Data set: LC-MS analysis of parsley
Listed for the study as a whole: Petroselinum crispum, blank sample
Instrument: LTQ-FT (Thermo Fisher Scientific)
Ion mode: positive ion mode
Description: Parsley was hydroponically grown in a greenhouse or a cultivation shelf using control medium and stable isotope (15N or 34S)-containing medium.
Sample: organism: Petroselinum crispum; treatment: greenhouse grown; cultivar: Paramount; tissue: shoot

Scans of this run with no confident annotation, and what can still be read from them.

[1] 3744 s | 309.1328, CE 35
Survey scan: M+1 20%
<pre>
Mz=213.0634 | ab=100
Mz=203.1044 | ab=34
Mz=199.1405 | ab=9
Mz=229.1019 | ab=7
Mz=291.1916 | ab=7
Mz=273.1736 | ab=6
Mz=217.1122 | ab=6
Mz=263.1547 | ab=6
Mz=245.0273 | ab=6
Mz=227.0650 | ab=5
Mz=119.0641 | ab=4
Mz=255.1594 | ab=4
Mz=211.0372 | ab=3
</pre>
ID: The ion is C16H21O6+. A better scan would help confirm this. Some main peaks are unassigned, so the spectrum may be mixed.

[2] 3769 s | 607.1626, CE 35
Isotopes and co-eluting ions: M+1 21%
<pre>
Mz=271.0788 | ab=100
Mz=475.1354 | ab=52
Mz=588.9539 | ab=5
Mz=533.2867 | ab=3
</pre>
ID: Candidate ion formulas, none certain: C26H32NaO15+ 0.70. Top candidate: [M+Na]+ of C26H32O15.

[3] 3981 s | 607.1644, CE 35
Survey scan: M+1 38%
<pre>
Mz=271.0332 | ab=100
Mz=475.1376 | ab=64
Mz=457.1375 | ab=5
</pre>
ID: Candidate ion formulas, none certain: C22H32N4O14P+ 0.09.

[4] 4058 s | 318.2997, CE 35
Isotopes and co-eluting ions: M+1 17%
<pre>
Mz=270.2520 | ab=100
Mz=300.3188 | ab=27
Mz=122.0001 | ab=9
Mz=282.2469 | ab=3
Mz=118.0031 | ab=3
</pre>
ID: Ion formula probably C18H40NO3+. Some main peaks are unassigned, so the spectrum may be mixed.

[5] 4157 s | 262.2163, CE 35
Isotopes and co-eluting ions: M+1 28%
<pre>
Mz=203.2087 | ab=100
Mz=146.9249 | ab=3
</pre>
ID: The ion is C17H28NO+. This ion alone may not settle the call. Some main peaks are unassigned, so the spectrum may be mixed.

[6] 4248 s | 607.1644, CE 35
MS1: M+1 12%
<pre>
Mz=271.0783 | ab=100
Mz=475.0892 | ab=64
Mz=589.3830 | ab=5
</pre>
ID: Candidate ion formulas, none certain: C20H37N2O15P2+ 0.09.

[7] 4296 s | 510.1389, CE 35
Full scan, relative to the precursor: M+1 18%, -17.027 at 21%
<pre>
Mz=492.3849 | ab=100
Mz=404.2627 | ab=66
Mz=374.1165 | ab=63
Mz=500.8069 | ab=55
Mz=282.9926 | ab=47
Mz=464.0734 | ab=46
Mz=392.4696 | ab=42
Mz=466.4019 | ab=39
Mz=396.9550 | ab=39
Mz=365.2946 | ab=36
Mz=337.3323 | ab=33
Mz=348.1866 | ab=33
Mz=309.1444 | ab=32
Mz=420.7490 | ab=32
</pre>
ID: Ion formula probably C26H24NO10+. This ion alone may not settle the call. Some main peaks are unassigned, so the spectrum may be mixed.

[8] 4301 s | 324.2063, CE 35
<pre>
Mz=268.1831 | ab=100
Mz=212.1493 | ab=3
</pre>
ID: Ion formula probably C20H26N3O+. Estimated probability 0.68.
Fragment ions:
  m/z 268.1831 C19H24O+•

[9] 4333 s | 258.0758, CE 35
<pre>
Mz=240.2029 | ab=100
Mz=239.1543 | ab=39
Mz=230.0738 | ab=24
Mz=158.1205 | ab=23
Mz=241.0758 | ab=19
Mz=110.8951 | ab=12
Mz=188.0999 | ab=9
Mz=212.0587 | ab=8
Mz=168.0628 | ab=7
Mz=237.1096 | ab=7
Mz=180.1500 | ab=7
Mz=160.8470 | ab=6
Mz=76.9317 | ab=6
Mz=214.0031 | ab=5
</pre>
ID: Ion formula probably C14H12NO4+. This ion alone may not settle the call. Some main peaks are unassigned, so the spectrum may be mixed.

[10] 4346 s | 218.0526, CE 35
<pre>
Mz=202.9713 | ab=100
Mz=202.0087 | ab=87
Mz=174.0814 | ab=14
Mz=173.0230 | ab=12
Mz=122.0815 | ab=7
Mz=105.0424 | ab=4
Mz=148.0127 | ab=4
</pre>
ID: Ion formula probably C12H9O4+. What was isolated is the M+1 isotope of that ion. The spectrum may be mixed.

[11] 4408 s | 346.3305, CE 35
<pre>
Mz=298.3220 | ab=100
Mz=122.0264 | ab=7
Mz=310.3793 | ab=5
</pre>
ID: Candidate ion formulas, none certain: C20H44NO3+ 0.35.

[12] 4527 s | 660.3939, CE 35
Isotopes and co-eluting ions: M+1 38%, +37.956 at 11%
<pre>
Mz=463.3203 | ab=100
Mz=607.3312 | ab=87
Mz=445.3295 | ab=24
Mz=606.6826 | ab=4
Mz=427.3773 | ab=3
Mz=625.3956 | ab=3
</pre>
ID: Candidate ion formulas, none certain: C37H60NO5P2+ 0.25.

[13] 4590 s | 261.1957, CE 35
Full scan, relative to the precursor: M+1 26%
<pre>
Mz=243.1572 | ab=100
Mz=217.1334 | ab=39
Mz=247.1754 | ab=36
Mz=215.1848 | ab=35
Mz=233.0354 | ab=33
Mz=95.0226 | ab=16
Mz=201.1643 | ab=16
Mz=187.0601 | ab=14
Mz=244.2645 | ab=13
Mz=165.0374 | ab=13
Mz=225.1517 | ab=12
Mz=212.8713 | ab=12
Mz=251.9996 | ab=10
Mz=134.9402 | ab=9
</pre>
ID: Ion formula probably C16H25N2O+. This ion alone may not settle the call. Some main peaks are unassigned, so the spectrum may be mixed.

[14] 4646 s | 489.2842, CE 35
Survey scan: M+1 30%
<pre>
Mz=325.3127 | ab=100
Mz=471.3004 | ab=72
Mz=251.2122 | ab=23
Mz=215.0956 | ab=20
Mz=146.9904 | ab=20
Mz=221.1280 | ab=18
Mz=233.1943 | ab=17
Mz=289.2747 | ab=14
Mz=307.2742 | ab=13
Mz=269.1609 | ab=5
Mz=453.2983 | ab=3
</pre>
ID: Ion formula probably C28H41O7+. A better scan would help confirm this. Some main peaks are unassigned, so the spectrum may be mixed.

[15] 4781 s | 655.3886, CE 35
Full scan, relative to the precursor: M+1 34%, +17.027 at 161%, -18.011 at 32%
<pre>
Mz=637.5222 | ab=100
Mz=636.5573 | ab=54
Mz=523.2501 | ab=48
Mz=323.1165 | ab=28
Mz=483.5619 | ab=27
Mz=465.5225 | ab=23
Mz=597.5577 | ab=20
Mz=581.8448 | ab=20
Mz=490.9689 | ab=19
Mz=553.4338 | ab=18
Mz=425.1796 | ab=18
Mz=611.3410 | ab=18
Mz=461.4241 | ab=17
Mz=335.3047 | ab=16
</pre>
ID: Ion formula probably C31H59O14+. This ion alone may not settle the call. Some main peaks are unassigned, so the spectrum may be mixed.

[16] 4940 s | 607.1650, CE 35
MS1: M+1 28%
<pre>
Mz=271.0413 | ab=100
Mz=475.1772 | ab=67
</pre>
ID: Candidate ion formulas, none certain: C22H32N4O14P+ 0.12.

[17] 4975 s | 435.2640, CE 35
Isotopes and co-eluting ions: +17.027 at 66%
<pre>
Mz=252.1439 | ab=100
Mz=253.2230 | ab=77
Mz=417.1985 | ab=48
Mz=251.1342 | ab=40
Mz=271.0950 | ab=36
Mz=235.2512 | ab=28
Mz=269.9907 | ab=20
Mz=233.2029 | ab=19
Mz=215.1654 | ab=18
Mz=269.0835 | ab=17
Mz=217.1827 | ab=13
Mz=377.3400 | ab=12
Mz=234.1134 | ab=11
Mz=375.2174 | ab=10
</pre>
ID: Ion formula probably C27H35N2O3+. Some main peaks are unassigned, so the spectrum may be mixed.

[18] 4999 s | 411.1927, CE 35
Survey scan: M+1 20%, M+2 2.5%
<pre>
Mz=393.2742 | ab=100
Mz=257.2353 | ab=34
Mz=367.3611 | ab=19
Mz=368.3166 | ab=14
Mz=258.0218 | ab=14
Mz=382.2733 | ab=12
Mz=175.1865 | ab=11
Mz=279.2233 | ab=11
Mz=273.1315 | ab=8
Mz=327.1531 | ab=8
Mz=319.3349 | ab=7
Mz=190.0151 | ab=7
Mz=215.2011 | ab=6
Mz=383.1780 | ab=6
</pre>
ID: Ion formula probably C23H32KO4+. This ion alone may not settle the call. Some main peaks are unassigned, so the spectrum may be mixed.

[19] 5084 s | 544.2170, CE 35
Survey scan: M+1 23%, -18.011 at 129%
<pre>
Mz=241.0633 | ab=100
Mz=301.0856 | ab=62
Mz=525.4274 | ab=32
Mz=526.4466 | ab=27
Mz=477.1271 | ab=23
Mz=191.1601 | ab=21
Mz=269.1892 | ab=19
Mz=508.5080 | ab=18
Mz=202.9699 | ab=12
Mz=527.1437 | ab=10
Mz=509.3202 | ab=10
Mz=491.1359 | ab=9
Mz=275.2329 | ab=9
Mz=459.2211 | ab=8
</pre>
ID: Ion formula probably C28H34NO10+. A better scan would help confirm this. Some main peaks are unassigned, so the spectrum may be mixed.

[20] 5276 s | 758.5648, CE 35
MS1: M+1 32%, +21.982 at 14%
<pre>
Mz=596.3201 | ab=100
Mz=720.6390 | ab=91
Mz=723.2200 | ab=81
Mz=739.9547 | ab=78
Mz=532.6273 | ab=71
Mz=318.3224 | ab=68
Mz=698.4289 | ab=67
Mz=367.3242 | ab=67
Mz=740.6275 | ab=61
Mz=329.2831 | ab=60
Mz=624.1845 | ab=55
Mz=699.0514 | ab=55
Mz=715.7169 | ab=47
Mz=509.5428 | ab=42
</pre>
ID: Ion formula probably C42H81NO8P+. A better scan would help confirm this. Some main peaks are unassigned, so the spectrum may be mixed.

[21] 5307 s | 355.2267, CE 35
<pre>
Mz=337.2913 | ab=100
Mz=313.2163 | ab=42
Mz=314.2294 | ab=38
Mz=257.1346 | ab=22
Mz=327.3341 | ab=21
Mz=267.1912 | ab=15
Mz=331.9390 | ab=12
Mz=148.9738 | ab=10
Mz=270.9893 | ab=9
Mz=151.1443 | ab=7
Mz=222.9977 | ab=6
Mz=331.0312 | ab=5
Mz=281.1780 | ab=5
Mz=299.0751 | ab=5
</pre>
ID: Ion formula probably C23H31O3+. Some main peaks are unassigned, so the spectrum may be mixed.

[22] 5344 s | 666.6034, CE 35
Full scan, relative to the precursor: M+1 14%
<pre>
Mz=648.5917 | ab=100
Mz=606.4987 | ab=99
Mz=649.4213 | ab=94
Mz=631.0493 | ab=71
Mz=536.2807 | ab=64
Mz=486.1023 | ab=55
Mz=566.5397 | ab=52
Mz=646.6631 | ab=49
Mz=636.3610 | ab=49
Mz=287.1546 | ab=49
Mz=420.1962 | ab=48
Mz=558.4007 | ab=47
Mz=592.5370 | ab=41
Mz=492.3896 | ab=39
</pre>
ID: Ion formula probably C41H80NO5+. Some main peaks are unassigned, so the spectrum may be mixed.

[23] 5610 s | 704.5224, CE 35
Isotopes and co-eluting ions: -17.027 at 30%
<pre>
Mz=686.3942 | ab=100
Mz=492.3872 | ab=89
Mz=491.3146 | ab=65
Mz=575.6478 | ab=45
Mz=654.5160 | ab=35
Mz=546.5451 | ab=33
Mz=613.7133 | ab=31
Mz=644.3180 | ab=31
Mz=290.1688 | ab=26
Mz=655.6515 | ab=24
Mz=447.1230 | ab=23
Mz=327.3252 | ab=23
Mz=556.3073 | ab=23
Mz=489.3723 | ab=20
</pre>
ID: Ion formula probably C38H75NO8P+. Some main peaks are unassigned, so the spectrum may be mixed.

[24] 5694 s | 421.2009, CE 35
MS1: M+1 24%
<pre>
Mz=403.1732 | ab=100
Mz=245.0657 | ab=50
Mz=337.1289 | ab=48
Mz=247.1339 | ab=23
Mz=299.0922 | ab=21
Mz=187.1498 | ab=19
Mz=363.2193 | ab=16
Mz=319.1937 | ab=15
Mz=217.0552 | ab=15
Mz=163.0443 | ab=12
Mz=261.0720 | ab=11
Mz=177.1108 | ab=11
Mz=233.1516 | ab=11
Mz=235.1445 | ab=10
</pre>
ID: Ion formula probably C26H29O5+. A better scan would help confirm this. Some main peaks are unassigned, so the spectrum may be mixed.

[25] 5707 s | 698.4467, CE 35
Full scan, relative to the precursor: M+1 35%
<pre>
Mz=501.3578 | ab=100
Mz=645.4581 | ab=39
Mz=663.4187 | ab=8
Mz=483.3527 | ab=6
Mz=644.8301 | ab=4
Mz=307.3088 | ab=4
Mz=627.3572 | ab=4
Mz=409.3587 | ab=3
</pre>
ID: Unassigned.

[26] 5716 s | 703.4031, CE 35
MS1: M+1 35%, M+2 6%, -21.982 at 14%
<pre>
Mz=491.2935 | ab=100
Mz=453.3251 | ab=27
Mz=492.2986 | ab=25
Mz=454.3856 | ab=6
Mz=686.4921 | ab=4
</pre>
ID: Candidate ion formulas, none certain: C38H56N4NaO7+ 0.11.

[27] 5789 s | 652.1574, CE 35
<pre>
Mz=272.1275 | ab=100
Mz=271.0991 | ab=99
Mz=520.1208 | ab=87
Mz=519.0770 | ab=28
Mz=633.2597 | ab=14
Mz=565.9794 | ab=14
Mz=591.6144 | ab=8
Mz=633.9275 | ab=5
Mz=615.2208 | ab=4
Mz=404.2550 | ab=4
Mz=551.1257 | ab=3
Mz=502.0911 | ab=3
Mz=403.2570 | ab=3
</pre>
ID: Ion formula probably C29H31O17+. What was isolated is the M+1 isotope of that ion.

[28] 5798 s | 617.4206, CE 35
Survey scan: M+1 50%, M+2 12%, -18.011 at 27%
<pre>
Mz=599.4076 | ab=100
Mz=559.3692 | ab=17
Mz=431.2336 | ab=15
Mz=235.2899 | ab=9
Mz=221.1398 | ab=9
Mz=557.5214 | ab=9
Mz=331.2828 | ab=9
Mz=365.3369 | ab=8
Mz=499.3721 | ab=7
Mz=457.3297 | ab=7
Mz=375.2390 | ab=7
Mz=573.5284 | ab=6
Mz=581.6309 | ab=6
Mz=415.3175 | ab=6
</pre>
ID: Ion formula probably C40H57O5+. Estimated probability 0.59.
Fragment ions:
  m/z 599.4076 C40H55O4+ (H2O lost)
  m/z 457.3297 C29H45O4+ (C11H12O lost)

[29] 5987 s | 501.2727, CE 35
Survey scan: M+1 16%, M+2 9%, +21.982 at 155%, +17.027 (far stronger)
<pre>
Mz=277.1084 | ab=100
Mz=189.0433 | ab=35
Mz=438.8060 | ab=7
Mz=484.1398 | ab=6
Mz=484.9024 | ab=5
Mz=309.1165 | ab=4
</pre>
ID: Candidate ion formulas, none certain: C23H41N4O6S+ 0.26.

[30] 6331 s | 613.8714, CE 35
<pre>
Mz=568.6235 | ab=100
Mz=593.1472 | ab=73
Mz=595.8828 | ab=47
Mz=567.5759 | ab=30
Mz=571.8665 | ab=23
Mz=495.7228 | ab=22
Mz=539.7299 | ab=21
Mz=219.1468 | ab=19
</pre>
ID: Reads as inorganic or metal-containing ion. Estimated probability 0.65. The spectrum may be mixed.

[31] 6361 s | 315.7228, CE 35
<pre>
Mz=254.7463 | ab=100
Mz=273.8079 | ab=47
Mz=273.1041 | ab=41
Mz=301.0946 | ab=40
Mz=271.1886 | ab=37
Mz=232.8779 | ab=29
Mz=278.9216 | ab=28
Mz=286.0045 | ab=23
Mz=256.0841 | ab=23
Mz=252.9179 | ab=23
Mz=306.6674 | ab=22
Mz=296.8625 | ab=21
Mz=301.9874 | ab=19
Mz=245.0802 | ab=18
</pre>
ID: Reads as inorganic or metal-containing ion. Estimated probability 0.65. The spectrum may be mixed.
